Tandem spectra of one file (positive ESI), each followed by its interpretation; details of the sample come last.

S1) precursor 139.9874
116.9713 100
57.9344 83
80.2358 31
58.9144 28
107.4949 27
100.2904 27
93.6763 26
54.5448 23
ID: Likely inorganic or metal-containing ion. A better scan would help confirm this. RT = 665 s Energy setting: 35.

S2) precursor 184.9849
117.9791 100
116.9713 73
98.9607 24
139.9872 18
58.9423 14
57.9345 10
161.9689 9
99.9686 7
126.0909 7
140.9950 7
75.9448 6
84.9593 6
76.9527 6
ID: Likely inorganic or metal-containing ion. RT = 667 s Energy setting: 35.

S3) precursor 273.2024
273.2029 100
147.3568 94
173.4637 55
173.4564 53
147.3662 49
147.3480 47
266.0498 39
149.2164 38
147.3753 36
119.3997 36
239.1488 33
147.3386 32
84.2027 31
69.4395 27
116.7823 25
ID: Ion formula probably C11H25N6O2+. A better scan would help confirm this. Much of the strong signal is not assigned to this ion. RT = 668 s Energy setting: 35.

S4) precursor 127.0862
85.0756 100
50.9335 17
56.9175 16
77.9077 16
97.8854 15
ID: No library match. No formula scored well. Precursor loses C2H2O to 85.0756. The spectrum may be mixed. RT = 669 s Energy setting: 35.

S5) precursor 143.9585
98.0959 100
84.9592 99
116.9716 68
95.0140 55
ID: Likely inorganic or metal-containing ion. A better scan would help confirm this. The spectrum may be mixed. RT = 670 s Energy setting: 35.

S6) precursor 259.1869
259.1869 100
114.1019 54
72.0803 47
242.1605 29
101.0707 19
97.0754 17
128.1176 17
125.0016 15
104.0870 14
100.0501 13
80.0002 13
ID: Likely formula C10H22N6O2 ([M+H]+, ion C10H23N6O2+). RT = 671 s Energy setting: 35.
Peaks:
- 72.0803 C4H10N+
- 80.0002 C3N2O+•
- 97.0754 C5H9N2+
- 100.0501 C3H6N3O+
- 101.0707 C4H9N2O+
- 114.1019 C5H12N3+
- 128.1176 C6H14N3+
- 242.1605 C10H20N5O2+ loss of NH3
- 259.1869 precursor

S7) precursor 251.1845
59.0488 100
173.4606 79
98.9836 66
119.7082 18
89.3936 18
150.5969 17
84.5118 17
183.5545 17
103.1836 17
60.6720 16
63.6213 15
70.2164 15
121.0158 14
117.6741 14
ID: Ion formula probably C12H27O5+. A better scan would help confirm this. Much of the strong signal is not assigned to this ion. RT = 671 s Energy setting: 35.

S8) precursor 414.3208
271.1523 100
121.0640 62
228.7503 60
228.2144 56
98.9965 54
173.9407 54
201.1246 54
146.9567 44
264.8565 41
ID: The ion is C23H44NO5+. A better scan would help confirm this. Much of the strong signal is not assigned to this ion. RT = 673 s Energy setting: 35.

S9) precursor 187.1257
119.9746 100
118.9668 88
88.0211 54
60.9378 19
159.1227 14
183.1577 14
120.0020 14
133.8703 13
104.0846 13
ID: The ion is C9H19N2S+. A better scan would help confirm this. Much of the strong signal is not assigned to this ion. The spectrum may be mixed. RT = 673 s Energy setting: 35.

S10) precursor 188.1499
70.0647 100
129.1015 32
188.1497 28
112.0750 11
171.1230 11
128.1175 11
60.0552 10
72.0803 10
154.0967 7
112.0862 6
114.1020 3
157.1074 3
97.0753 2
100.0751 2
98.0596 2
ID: Tentatively 2-amino-5-(diaminomethylideneamino)-N-methylpentanamide, CNC(=O)C(N)CCCN=C(N)N (C7H17N5O, [M+H]+). RT = 674 s Energy setting: 35.
Ranked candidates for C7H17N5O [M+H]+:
- 2-amino-5-(diaminomethylideneamino)-N-methylpentanamide, CNC(=O)C(N)CCCN=C(N)N: 63%
- none of these: 37%
Peaks:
- 70.0647 C4H8N+
- 72.0803 C4H10N+
- 112.0862 C5H10N3+ loss of C2H8N2O
- 128.1175 C6H14N3+ loss of CH4N2O
- 129.1015 C6H13N2O+ loss of CH5N3
- 171.1230 C7H15N4O+ loss of NH3
- 188.1497 precursor

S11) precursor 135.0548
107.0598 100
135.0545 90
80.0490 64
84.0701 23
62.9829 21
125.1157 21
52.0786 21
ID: Likely formula C7H6N2O ([M+H]+, ion C7H7N2O+). RT = 676 s Energy setting: 35.
Ranked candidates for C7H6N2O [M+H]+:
- 1,2-dihydropyrrolo[2,3-c]pyridin-3-one, O=C1CNc2cnccc21: 14%
- 7H-pyrrolo[1,2-b]pyridazin-6-one, O=C1C=C2C=CC=NN2C1: 6%
- 3-(1-methylimidazol-4-yl)prop-2-ynal, Cn1cnc(C#CC=O)c1: 5%
- none of these: 75%
Peaks:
- 80.0490 C5H6N+ loss of C2HNO
- 107.0598 C6H7N2+ loss of CO
- 135.0545 precursor

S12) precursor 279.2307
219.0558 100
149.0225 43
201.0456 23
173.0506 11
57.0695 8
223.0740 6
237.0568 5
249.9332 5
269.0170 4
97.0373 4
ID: Ion formula probably C18H31O2+. This ion alone may not settle the call. Much of the strong signal is not assigned to this ion. The spectrum may be mixed. RT = 677 s Energy setting: 35.

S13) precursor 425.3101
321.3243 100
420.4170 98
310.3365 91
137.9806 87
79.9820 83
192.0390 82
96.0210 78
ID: Ion formula probably C21H45O8+. A better scan would help confirm this. Much of the strong signal is not assigned to this ion. The spectrum may be mixed. RT = 677 s Energy setting: 35.

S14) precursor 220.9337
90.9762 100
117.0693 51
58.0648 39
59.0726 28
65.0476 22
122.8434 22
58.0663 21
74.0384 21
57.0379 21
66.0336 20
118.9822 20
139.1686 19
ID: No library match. No formula scored well. RT = 677 s Energy setting: 35.

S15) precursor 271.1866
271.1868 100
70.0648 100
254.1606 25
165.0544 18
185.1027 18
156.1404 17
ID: Likely formula C11H22N6O2 ([M+H]+, ion C11H23N6O2+). A better scan would help confirm this. RT = 677 s Energy setting: 35.
Peaks:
- 70.0648 C4H8N+
- 185.1027 C7H13N4O2+ loss of C4H10N2
- 254.1606 C11H20N5O2+ loss of NH3
- 271.1868 precursor

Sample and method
Organism: Homo sapiens
MS platform: Obitrap ID-X Tribrid
Clinical group: deceased body donor
Decomposition stage: Fresh
Material: tibial bone
Method: HILIC, positive ESI, metabolomics
Time: 2-10 days (fresh, pre-placement)
Title: The “ForensOMICS” approach to forensic post-mortem interval estimation: combining metabolomics, lipidomics and proteomics for the analysis human skeletal remains
